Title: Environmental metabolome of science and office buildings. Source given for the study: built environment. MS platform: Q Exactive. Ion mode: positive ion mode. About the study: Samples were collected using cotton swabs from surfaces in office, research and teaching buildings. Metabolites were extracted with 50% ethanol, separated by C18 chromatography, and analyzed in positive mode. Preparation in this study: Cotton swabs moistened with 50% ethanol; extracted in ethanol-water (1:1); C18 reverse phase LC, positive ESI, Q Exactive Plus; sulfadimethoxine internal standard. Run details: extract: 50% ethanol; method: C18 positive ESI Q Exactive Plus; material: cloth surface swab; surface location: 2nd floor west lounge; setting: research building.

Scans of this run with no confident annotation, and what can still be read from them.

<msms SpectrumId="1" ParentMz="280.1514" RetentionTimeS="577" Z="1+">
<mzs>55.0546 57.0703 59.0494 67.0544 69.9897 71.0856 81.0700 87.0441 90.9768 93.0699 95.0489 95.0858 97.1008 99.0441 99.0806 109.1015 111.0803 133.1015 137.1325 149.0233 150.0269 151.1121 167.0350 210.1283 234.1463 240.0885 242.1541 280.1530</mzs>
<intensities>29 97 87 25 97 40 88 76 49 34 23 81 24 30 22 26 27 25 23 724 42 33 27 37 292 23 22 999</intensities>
<annotation>"C4H7+" "C4H9+" "C3H7O+" "" "" "C5H11+" "C6H9+" "C4H7O2+" "" "C7H9+" "" "C7H11+" "" "C5H7O2+" "" "" "" "" "" "" "" "C10H15O+" "" "" "C12H21NNaO2+" "" "" "precursor"</annotation>
</msms>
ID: Tentative composition C13H23NNaO4+. Another ion of the same compound would help confirm this.

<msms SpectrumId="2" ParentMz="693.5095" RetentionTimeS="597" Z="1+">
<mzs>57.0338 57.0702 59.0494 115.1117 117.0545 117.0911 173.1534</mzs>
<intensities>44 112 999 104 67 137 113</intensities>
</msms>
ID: Small ions: 173.1534 C10H21O2+, 117.0911 C6H13O2+, 117.0545 C5H9O3+, 115.1117 C7H15O+, 59.0494 C3H7O+, 57.0702 C4H9+. Ranked ion formulas (unconfirmed): C44H69O6+ (87% of fragment height).

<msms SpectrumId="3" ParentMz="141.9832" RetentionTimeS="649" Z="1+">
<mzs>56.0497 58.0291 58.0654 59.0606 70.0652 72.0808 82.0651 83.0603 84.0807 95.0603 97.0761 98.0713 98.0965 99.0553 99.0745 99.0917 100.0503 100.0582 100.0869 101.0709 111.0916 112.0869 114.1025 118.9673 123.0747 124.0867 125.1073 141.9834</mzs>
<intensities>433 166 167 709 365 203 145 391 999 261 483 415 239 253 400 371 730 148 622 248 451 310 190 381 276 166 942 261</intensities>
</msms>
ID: Not annotated.

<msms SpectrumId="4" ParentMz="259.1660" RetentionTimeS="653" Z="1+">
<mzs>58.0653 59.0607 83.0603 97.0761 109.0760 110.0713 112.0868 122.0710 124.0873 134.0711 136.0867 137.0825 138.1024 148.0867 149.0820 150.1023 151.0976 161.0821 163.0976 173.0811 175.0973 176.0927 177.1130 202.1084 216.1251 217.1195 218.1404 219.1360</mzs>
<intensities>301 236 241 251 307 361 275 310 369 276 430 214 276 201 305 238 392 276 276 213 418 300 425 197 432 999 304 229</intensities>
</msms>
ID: Precursor loses C3H6 to 217.1195. Small ions: 173.0811 C8H13O4+, 163.0976 C8H11N4+, 161.0821 C8H9N4+, 151.0976 C7H11N4+, 150.1023 C8H12N3+, 149.0820 C7H9N4+, 148.0867 C8H10N3+, 138.1024 C7H12N3+, 137.0825 C6H9N4+, 136.0867 C7H10N3+, 134.0711 C7H8N3+, 124.0873 C6H10N3+, 122.0710 C6H8N3+, 112.0868 C5H10N3+, 110.0713 C5H8N3+, 109.0760 C6H9N2+, 97.0761 C5H9N2+, 83.0603 C4H7N2+, 59.0607 C2H7N2+, 58.0653 C3H8N+. Possible markers: 110.0713 (histidine immonium).

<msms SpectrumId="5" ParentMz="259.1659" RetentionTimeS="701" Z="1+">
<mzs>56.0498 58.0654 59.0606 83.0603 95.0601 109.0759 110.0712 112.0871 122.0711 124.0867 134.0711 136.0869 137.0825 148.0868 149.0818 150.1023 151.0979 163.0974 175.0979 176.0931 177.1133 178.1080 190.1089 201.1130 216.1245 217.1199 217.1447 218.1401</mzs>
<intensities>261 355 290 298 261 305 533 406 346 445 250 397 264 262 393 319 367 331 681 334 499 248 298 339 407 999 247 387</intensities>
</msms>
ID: Precursor loses C3H6 to 217.1199. Small ions: 163.0974 C8H11N4+, 151.0979 C7H11N4+, 150.1023 C8H12N3+, 149.0818 C7H9N4+, 148.0868 C8H10N3+, 137.0825 C6H9N4+, 136.0869 C7H10N3+, 134.0711 C7H8N3+, 124.0867 C6H10N3+, 122.0711 C6H8N3+, 112.0871 C5H10N3+, 110.0712 C5H8N3+, 109.0759 C6H9N2+, 95.0601 C5H7N2+, 83.0603 C4H7N2+, 59.0606 C2H7N2+, 58.0654 C3H8N+, 56.0498 C3H6N+. Possible markers: 110.0712 (histidine immonium). Ranked ion formulas (unconfirmed): C13H19N6+ (100% of fragment height).

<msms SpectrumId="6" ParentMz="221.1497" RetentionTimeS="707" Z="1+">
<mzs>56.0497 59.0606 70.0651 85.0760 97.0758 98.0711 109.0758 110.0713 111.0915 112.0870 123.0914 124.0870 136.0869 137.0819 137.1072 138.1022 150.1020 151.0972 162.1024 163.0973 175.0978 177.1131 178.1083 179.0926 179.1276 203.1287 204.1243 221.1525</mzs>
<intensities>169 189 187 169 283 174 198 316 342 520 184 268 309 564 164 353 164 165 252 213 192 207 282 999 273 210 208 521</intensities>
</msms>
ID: Precursor loses NH3 to 204.1243. Small ions: 163.0973 C8H11N4+, 162.1024 C9H12N3+, 151.0972 C7H11N4+, 150.1020 C8H12N3+, 138.1022 C7H12N3+, 137.0819 C6H9N4+, 136.0869 C7H10N3+, 124.0870 C6H10N3+, 112.0870 C5H10N3+, 110.0713 C5H8N3+, 98.0711 C4H8N3+, 85.0760 C4H9N2+, 70.0651 C4H8N+, 59.0606 C2H7N2+, 56.0497 C3H6N+. Possible markers: 110.0713 (histidine immonium), 70.0651 (proline immonium).

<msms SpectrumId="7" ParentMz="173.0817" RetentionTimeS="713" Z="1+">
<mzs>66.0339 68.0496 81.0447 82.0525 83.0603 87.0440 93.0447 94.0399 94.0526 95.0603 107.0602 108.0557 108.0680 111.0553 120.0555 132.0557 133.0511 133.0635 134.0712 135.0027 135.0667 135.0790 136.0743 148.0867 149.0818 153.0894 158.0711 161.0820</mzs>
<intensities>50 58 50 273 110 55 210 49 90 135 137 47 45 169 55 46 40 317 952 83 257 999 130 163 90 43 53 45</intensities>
<annotation>"C4H4N+" "C4H6N+" "C4H5N2+" "" "" "" "C5H5N2+" "C4H4N3+" "" "C5H7N2+" "C6H7N2+" "C5H6N3+" "" "" "C6H6N3+" "C7H6N3+" "C6H5N4+" "C7H7N3+•" "C7H8N3+" "" "C6H7N4+" "" "" "" "" "" "" ""</annotation>
</msms>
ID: Likely formula C9H8N4 ([M+H]+, ion C9H9N4+). This scan alone may not settle the call.

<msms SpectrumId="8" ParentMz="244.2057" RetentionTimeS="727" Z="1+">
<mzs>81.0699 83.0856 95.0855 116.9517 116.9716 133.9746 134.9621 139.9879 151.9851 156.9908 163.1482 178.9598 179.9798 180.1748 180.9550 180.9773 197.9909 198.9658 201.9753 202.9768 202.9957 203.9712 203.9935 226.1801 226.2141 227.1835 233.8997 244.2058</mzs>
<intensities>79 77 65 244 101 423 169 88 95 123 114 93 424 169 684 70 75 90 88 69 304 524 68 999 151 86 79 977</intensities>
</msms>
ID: Small ions: 163.1482 C12H19+, 95.0855 C7H11+, 83.0856 C6H11+, 81.0699 C6H9+.
